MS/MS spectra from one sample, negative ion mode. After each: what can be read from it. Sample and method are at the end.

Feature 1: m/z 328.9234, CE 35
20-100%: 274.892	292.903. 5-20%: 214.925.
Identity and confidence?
Reads as inorganic or metal-containing ion. Estimated probability 0.80. Elutes at 22.3 min.

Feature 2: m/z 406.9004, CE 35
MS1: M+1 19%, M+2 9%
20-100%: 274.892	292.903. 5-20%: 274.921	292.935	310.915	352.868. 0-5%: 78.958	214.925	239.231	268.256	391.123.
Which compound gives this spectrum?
Reads as inorganic or metal-containing ion. Estimated probability 0.80. Elutes at 22.3 min.

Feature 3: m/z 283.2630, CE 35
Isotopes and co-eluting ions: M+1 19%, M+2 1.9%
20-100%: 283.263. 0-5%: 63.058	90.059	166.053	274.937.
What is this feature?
Best ion formula, uncertain: C18H35O2-. Elutes at 22.8 min.

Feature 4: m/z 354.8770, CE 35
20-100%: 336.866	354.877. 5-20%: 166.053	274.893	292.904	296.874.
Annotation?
Reads as inorganic or metal-containing ion. Estimated probability 0.80. Elutes at 22.1 min.

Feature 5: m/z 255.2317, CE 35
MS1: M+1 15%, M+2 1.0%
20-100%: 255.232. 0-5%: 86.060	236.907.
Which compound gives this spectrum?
Best ion formula, uncertain: C16H31O2-. This scan alone may not settle the call. Elutes at 23.0 min.

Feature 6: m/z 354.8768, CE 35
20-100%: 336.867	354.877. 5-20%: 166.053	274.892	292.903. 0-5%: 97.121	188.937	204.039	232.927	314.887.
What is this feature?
Reads as inorganic or metal-containing ion. Estimated probability 0.80. Elutes at 22.6 min.

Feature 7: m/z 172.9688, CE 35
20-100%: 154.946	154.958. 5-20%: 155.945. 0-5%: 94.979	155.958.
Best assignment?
Reads as inorganic or metal-containing ion. Estimated probability 0.80. Elutes at 22.1 min.

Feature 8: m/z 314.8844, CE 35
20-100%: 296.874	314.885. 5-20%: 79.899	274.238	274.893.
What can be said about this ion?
Reads as inorganic or metal-containing ion. Estimated probability 0.65. Elutes at 22.8 min.

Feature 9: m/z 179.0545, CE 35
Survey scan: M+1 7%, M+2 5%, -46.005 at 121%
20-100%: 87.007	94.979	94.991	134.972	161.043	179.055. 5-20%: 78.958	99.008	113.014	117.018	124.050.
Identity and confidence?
Composition C6H11O6-; not identified further. Elutes at 22.7 min.

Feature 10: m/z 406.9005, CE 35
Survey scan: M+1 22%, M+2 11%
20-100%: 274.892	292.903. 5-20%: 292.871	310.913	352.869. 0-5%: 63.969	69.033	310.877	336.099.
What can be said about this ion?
Reads as inorganic or metal-containing ion. Estimated probability 0.80. Elutes at 22.7 min.

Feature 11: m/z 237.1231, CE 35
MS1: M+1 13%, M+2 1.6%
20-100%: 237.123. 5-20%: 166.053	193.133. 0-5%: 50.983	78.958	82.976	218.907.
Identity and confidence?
Best ion formula, uncertain: C12H17N2O3-. This scan alone may not settle the call. Elutes at 22.4 min.

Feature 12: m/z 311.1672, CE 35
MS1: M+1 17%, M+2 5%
20-100%: 311.167 [C17H27O3S- (precursor)]. 5-20%: 183.010 [C8H7O3S-]. 0-5%: 184.019	188.938	204.911	216.009	219.113	237.125	274.879	275.881.
Which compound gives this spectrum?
Likely formula C17H28O3S ([M-H]-, ion C17H27O3S-). Likely class: Benzene and substituted derivatives. Estimated probability 0.85. Elutes at 22.9 min.
Ranked candidates for C17H28O3S [M-H]-: C11-LAS, CCCCCCC(CCCC)c1ccc(S(=O)(=O)O)cc1, p=0.06; 4-undecan-3-ylbenzenesulfonic acid, CCCCCCCCC(CC)c1ccc(S(=O)(=O)O)cc1, p=0.05; 4-undecan-6-ylbenzenesulfonic acid, CCCCCC(CCCCC)c1ccc(S(=O)(=O)O)cc1, p=0.04; 4-undecan-2-ylbenzenesulfonic acid, CCCCCCCCCC(C)c1ccc(S(=O)(=O)O)cc1, p=0.04; 4-undecan-4-ylbenzenesulfonic acid, CCCCCCCC(CCC)c1ccc(S(=O)(=O)O)cc1 (in silico), p=0.03; none of these, p=0.78

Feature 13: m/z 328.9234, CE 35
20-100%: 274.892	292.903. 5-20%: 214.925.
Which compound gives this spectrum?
Reads as inorganic or metal-containing ion. Estimated probability 0.80. Elutes at 22.7 min.

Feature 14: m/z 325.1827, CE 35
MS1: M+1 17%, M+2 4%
20-100%: 325.183 [C18H29O3S- (precursor)]. 5-20%: 183.011 [C8H7O3S-]. 0-5%: 105.940	184.018	207.940	245.010.
Best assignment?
[M-H]- of C18H30O3S; a weak lead is Dodecylbenzenesulfonic acid, CCCCCCCCCCCCc1ccc(S(=O)(=O)O)cc1 or something close to it. Estimated probability 0.53. Elutes at 22.9 min.
Ranked candidates for C18H30O3S [M-H]-: Dodecylbenzenesulfonic acid, CCCCCCCCCCCCc1ccc(S(=O)(=O)O)cc1, p=0.53; 4-dodecan-3-ylbenzenesulfonic acid, CCCCCCCCCC(CC)c1ccc(S(=O)(=O)O)cc1, p=0.08; none of these, p=0.39

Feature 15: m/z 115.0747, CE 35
20-100%: 71.012 [C3H3O2-]	115.075 [C6H11O2- (precursor)]. 5-20%: 66.084	68.994	70.991	71.049 [C4H7O-]	73.039	74.023	74.992	87.055.
Which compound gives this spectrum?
Best ion formula, uncertain: C6H11O2-. This scan alone may not settle the call. Estimated probability 0.83. The spectrum may be mixed. Elutes at 22.7 min.
Ranked candidates for C6H12O2 [M-H]-: 4-Methylvaleric acid, CC(C)CCC(=O)O, p=0.23; 2-ethylbutyric acid, CCC(CC)C(=O)O, p=0.12; hexanoate, CCCCCC(=O)O, p=0.08; 2-Methylvaleric Acid, CCCC(C)C(=O)O, p=0.03; none of these, p=0.54

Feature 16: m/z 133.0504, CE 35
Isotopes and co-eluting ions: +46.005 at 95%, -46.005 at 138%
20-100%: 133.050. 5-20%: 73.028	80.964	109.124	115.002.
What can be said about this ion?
Best ion formula, uncertain: C5H9O4-. This scan alone may not settle the call. Elutes at 22.2 min.

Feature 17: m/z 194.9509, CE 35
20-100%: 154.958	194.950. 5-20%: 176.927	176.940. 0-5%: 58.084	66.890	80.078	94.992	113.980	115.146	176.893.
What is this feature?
Reads as inorganic or metal-containing ion. Estimated probability 0.80. Elutes at 22.3 min.

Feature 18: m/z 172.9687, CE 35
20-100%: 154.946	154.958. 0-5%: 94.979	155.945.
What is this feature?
Reads as inorganic or metal-containing ion. Estimated probability 0.80. Elutes at 22.5 min.

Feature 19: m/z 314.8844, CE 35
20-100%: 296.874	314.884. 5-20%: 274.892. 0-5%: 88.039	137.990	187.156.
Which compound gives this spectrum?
Reads as inorganic or metal-containing ion. Estimated probability 0.65. Elutes at 22.4 min.

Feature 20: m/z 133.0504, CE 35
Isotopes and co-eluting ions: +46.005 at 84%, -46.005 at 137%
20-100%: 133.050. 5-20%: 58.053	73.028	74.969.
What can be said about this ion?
Best ion formula, uncertain: C5H9O4-. This scan alone may not settle the call. Elutes at 22.6 min.

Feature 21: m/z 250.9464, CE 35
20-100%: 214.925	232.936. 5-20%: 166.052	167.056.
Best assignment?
Reads as inorganic or metal-containing ion. Estimated probability 0.80. Elutes at 22.9 min.

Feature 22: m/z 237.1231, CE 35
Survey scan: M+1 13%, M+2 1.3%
20-100%: 237.123 [C12H17N2O3- (precursor)]. 5-20%: 166.053	193.133 [C11H17N2O-]. 0-5%: 52.954	78.957	200.128.
What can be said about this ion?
Best ion formula, uncertain: C12H17N2O3-. This scan alone may not settle the call. Estimated probability 0.87. Elutes at 22.8 min.

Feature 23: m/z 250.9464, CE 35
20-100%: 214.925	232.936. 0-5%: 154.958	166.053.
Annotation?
Reads as inorganic or metal-containing ion. Estimated probability 0.80. Elutes at 22.5 min.

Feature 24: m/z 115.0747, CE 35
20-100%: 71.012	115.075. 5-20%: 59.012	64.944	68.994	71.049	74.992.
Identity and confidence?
Candidate ion formulas, none certain: C6H11O2- 0.68. If right, neutral C6H12O2, [M-H]-. If C6H11O2-: main product ions: 71.012 C3H3O2-, 59.012 C2H3O2-. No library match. The spectrum may be mixed. Elutes at 22.3 min.

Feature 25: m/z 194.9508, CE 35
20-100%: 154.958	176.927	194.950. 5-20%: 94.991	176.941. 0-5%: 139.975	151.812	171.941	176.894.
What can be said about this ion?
Reads as inorganic or metal-containing ion. Estimated probability 0.80. Elutes at 22.7 min.

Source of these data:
Species: Mus musculus
Mass spectrometer: Thermo Q Exactive Orbitrap
Treatment: 13C-glucose infusion of dam for 3 hours
Genotype: Akita diabetic dam
Health: diabetic pregnancy (hyperglycemic)
Time: embryonic day 18
Material: maternal serum
Data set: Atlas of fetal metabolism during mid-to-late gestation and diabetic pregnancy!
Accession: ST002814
